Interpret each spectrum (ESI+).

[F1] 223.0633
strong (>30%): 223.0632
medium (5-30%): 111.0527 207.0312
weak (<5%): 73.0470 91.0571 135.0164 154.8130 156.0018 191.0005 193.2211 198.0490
Likely magnesium adduct ion: MgC10H15O2S+. (p = 0.64). Eluted at 5.1 min.

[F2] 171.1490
strong (>30%): 89.0709 [C3H9N2O+ loss of C6H10] 171.1491 [C9H19N2O+ (precursor)]
medium (5-30%): 72.0444 [C3H6NO+ loss of C6H13N] 83.0854 [C6H11+ loss of C3H8N2O]
weak (<5%): 55.0545 99.9039 100.9174 104.9399 116.9659 141.9704 157.8836 160.8341
Ion C9H19N2O+, likely [M+H]+ of C9H18N2O; structure open. (p = 0.89). Eluted at 5.1 min.
Chance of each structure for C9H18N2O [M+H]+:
  3-Cyclohexyl-1,1-dimethylurea, CN(C)C(=O)NC1CCCCC1, p=0.28
  something else, p=0.72

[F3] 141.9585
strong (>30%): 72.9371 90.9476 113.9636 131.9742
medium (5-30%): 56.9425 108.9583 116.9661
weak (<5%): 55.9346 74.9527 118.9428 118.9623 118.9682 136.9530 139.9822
Reads as inorganic or metal-containing ion. (p = 0.80). Eluted at 5.1 min.

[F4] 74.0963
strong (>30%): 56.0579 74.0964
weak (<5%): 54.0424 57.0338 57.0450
Composition C4H12N+; not identified further. Eluted at 5.1 min.

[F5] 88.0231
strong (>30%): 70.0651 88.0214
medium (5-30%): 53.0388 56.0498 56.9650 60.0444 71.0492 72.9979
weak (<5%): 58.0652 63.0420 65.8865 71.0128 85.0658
By mass alone: 56.0498 C3H6N+. No confident formula. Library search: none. Eluted at 5.2 min.

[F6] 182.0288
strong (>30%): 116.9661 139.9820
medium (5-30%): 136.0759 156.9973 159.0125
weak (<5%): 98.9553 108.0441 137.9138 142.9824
Reads as inorganic or metal-containing ion. (p = 0.80). Eluted at 5.1 min.

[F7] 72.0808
strong (>30%): 55.0546 [C4H7+ loss of NH3] 72.0808 [C4H10N+ (precursor)]
medium (5-30%): 57.0576
weak (<5%): 53.0390 56.0499 60.5202
Ion C4H10N+, likely [M+H]+ of C4H9N; structure open. (p = 0.92). Eluted at 5.0 min.
Chance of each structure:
  Pyrrolidine, C1CCNC1 as [M+H]+, p=0.38
  1-amino-2-methylpropan-2-ol, CC(C)(O)CN as [M+H-H2O]+, p=0.05
  something else, p=0.57

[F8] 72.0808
strong (>30%): 55.0545 [C4H7+ loss of NH3] 72.0808 [C4H10N+ (precursor)]
medium (5-30%): 57.0576
weak (<5%): 56.0499 60.5202
Composition C4H10N+; not identified further. (p = 1.00). Eluted at 5.1 min.

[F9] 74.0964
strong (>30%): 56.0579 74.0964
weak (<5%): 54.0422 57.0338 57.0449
Composition C4H12N+; not identified further. Eluted at 5.0 min.

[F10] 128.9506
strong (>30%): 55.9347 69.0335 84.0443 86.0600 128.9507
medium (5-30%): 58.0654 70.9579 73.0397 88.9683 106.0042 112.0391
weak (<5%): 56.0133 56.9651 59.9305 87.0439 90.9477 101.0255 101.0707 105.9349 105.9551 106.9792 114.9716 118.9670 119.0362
Likely iron adduct ion: FeC2H3NO2+. (p = 0.97). Eluted at 5.2 min.

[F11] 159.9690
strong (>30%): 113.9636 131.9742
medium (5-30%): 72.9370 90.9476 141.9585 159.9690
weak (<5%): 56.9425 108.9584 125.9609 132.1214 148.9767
Reads as inorganic or metal-containing ion. (p = 0.80). Eluted at 5.2 min.

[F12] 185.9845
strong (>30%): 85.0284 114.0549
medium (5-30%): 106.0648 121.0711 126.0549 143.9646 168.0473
Likely iron adduct ion: FeC5H8NO3+. This scan alone may not settle the call. (p = 0.89). Eluted at 5.1 min.

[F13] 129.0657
strong (>30%): 55.9347 69.0335 [C4H5O+ loss of CH4N2O] 84.0443 [C4H6NO+ loss of CH3NO] 86.0600 [C4H8NO+ loss of HNCO] 129.0657 [C5H9N2O2+ (precursor)]
medium (5-30%): 56.9651 58.0654 [C3H8N+ loss of C2HNO2] 70.9579 73.0396 [C2H5N2O+ loss of C3H4O] 88.9684 101.0251 106.0043 112.0394 [C5H6NO2+ loss of NH3]
weak (<5%): 56.0134 59.9305 73.9448 84.0683 90.9474 101.0710 106.9790 119.0358 121.9539 123.9659
Composition C5H9N2O2+; not identified further. (p = 1.00). Eluted at 5.2 min.

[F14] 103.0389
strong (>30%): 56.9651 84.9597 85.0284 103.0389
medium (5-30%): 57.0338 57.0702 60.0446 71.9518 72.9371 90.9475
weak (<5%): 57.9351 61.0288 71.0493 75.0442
Ion C4H7O3+, likely [M+H]+ of C4H6O3; structure open. Some main peaks are unassigned, so the spectrum may be mixed. Eluted at 5.1 min.

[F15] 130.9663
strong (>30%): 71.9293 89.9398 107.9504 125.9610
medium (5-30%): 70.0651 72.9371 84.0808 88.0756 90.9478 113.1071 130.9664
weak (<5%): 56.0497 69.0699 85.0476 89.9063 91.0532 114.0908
Reads as inorganic or metal-containing ion. (p = 0.80). Eluted at 5.1 min.

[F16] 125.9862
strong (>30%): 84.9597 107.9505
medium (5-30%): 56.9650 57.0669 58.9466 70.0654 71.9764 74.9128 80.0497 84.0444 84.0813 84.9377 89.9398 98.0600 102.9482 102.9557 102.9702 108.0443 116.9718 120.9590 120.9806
Reads as inorganic or metal-containing ion. (p = 0.80). Eluted at 5.1 min.

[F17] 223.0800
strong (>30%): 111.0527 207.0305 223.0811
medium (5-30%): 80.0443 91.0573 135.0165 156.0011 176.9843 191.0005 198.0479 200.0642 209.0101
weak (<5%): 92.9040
Reads as siloxane background ion. (p = 0.95). Eluted at 5.1 min.

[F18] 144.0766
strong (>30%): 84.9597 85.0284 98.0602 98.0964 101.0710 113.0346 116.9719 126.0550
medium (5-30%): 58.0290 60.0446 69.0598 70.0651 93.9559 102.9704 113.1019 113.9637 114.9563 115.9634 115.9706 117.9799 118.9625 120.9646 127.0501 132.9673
Best ion formula, uncertain: C5H10N3O2+. Eluted at 5.0 min.

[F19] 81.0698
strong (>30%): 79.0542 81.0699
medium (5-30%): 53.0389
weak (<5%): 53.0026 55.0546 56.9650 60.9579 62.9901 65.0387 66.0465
Composition C6H9+; not identified further. Eluted at 5.0 min.

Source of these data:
Sample origin: Homo sapiens
Sample metadata: method: LC-MS/MS positive, data-dependent MS2 setting IE0; material: serum
Study: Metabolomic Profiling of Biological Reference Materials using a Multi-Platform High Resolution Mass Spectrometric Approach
Keywords: Metabolomics, Biofluid
Accession: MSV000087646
